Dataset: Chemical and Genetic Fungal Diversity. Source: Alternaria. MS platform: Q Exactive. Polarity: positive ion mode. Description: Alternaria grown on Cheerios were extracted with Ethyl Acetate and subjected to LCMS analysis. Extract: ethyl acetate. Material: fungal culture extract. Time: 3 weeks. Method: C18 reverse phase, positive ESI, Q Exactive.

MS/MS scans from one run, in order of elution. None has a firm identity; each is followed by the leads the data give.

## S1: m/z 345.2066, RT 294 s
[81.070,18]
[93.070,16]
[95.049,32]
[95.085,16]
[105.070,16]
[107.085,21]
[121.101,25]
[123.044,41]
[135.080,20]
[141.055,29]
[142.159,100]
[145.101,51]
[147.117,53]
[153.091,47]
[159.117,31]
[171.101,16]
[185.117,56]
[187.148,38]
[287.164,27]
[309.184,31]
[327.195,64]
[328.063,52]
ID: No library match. No formula scored well. Mass differences fit H2O to 327.195. Fragments with one fitting formula: 171.101 C9H15O3+, 159.117 C12H15+, 147.117 C11H15+, 145.101 C11H13+, 142.159 C9H20N+, 141.055 C7H9O3+, 135.080 C9H11O+, 123.044 C7H7O2+, 107.085 C8H11+, 105.070 C8H9+, 95.085 C7H11+, 95.049 C6H7O+, 93.070 C7H9+, 81.070 C6H9+.

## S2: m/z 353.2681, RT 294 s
[67.054,47] <C5H7+>
[79.054,18] <C6H7+>
[81.070,71] <C6H9+>
[93.070,30] <C7H9+>
[95.085,59] <C7H11+>
[99.080,18] <C6H11O+>
[107.085,27] <C8H11+>
[109.101,33] <C8H13+>
[121.101,28]
[123.117,18] <C9H15+>
[133.101,16] <C10H13+>
[135.117,22] <C10H15+>
[137.060,24] <C8H9O2+>
[149.132,17] <C11H17+>
[151.112,75] <C10H15O+>
[159.117,18] <C12H15+ loss of C9H22O4>
[177.127,17] <C12H17O+ loss of C9H20O3>
[261.221,42] <C18H29O+ loss of C3H8O3>
[275.200,21] <C18H27O2+ loss of C3H10O2>
[293.211,100] <C18H29O3+ loss of C3H8O>
[307.190,19]
[353.267,20] <C21H37O4+ (precursor)>
ID: A weak lead: MG 18:3, C21H36O4, [M+H]+. (p = 0.69)

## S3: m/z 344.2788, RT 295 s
[69.070,10] <C5H9+>
[81.070,12] <C6H9+>
[93.070,11] <C7H9+>
[95.049,18] <C6H7O+>
[95.085,11] <C7H11+>
[105.070,11] <C8H9+>
[107.085,14] <C8H11+>
[121.101,13]
[123.044,23] <C7H7O2+>
[135.080,16] <C9H11O+>
[141.054,15] <C7H9O3+>
[142.159,100] <C9H20N+>
[145.101,28] <C11H13+ loss of C8H25NO4>
[147.117,31] <C11H15+ loss of C8H23NO4>
[153.091,48] <C9H13O2+ loss of C10H25NO2>
[159.117,18] <C12H15+ loss of C7H23NO4>
[171.101,21] <C9H15O3+ loss of C10H23NO>
[185.117,63] <C10H17O3+ loss of C9H21NO>
[187.148,21] <C14H19+ loss of C5H19NO4>
[287.164,15]
[309.183,15]
[327.195,35]
ID: Tentative composition C19H38NO4+. A better scan would help confirm this. (p = 0.84)

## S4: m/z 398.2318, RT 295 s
[68.997,16] <C3HO2+>
[81.070,16] <C6H9+>
[84.044,43] <C4H6NO+>
[102.055,49] <C4H8NO2+>
[105.070,17] <C8H9+>
[119.085,14] <C9H11+>
[131.085,15] <C10H11+>
[152.034,69] <C7H6NO3+>
[159.117,26] <C12H15+>
[170.045,45] <C7H8NO4+>
[173.132,52] <C13H17+>
[188.055,100]
[190.086,20] <C11H12NO2+>
[199.148,20] <C15H19+ loss of C9H13NO4>
[201.164,18] <C15H21+ loss of C9H11NO4>
[227.179,23] <C17H23+ loss of C7H9NO4>
[229.195,73] <C17H25+ loss of C7H7NO4>
[237.163,17] <C18H21+ loss of C6H11NO4>
[354.206,17] <C22H28NO3+ loss of C2H4O>
[370.237,21] <C23H32NO3+ loss of CO>
[380.221,19] <C24H30NO3+ loss of H2O>
[398.232,65] <C24H32NO4+ (precursor)>
ID: Likely formula C24H31NO4 ([M+H]+, ion C24H32NO4+). Likely class: Pyrrolines. (p = 0.92).
Candidates for C24H31NO4 [M+H]+, with the chance of each: 15% Altercrasin E, CC=CC1C=C2C=CC3CC(C)CCC3C2(C)C(=O)C12C(=O)NC(C(C)O)C2=O; 10% CC=CC=CC1C=CC2CC(C)C=CC2C1(C)C(O)=C1C(=O)NC(C(C)O)C1=O (in silico); 75% something else

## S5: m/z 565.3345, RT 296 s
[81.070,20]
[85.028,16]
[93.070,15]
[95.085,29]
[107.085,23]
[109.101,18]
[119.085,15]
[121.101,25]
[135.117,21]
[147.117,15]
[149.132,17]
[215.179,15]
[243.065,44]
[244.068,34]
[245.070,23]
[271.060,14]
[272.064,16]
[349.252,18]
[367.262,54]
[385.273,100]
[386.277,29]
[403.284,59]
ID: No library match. No formula scored well. Fragments with one fitting formula: 149.132 C11H17+, 147.117 C11H15+, 135.117 C10H15+, 119.085 C9H11+, 109.101 C8H13+, 107.085 C8H11+, 95.085 C7H11+, 93.070 C7H9+, 85.028 C4H5O2+, 81.070 C6H9+.

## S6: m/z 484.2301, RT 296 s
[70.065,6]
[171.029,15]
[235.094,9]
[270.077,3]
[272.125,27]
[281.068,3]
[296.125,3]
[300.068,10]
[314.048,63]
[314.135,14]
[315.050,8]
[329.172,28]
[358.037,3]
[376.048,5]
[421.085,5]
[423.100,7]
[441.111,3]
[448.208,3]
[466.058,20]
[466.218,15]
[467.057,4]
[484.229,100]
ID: Composition C25H35NNaO7+; not identified further. A better scan would help confirm this.

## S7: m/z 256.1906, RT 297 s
[62.060,76] <C2H8NO+ loss of C12H18O2>
[67.054,6] <C5H7+ loss of C9H19NO3>
[69.070,4]
[79.054,2]
[81.070,9] <C6H9+ loss of C8H17NO3>
[83.085,3]
[86.096,5] <C5H12N+ loss of C9H14O3>
[93.070,6] <C7H9+ loss of C7H17NO3>
[95.085,3]
[107.085,3]
[121.101,3]
[133.101,2]
[149.132,6] <C11H17+ loss of C3H9NO3>
[159.117,4] <C12H15+ loss of C2H11NO3>
[195.138,3]
[210.221,14]
[229.085,3]
[238.180,100] <C14H24NO2+ loss of H2O>
[239.070,2]
[239.163,11] <C14H23O3+ loss of NH3>
[239.183,6]
[256.190,10] <C14H26NO3+ (precursor)>
ID: A weak lead: NAE 12:2;O, C14H25NO3, [M+H]+. (p = 0.54)

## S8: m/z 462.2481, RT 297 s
[85.065,11] <C5H9O+>
[113.060,9] <C6H9O2+>
[137.046,5]
[160.039,6] <C9H6NO2+>
[178.050,12] <C9H8NO3+>
[202.122,6] <C13H16NO+>
[218.081,6] <C12H12NO3+>
[255.065,8]
[256.133,6] <C16H18NO2+>
[274.143,18] <C16H20NO3+ loss of C9H16O4>
[292.154,100] <C16H22NO4+ loss of C9H14O3>
[293.158,10]
[407.257,9]
[408.215,10] <C25H30NO4+ loss of 3 H2O>
[425.268,16]
[426.226,13]
[426.273,6]
[443.278,8]
[444.106,11]
[444.234,15]
[445.294,5]
[462.247,74] <C25H36NO7+ (precursor)>
ID: Tentative composition C25H36NO7+. (p = 0.78)
